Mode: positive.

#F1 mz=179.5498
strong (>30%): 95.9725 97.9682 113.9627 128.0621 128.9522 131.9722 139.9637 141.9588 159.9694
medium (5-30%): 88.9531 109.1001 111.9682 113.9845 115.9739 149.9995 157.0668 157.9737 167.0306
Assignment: Reads as inorganic or metal-containing ion. (p = 0.65). Retention time: 15.0 min.

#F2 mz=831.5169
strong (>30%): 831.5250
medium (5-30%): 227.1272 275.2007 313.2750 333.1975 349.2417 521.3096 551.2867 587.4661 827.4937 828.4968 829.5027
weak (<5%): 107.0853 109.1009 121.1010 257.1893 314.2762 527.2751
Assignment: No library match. No confident formula. By mass alone: 121.1010 C9H13+, 109.1009 C8H13+, 107.0853 C8H11+. Retention time: 10.2 min.

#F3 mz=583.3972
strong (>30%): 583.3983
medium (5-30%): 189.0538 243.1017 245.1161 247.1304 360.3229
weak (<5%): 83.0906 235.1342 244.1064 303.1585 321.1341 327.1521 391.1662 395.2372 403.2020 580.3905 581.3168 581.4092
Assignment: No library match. No confident formula. Retention time: 11.3 min.

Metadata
Organism: Citrus sinensis
Acquired on: maXis 4G
Preparation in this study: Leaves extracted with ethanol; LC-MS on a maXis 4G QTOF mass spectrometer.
This injection: material: leaf; extract: ethanol; method: maXis 4G LC-MS
Study: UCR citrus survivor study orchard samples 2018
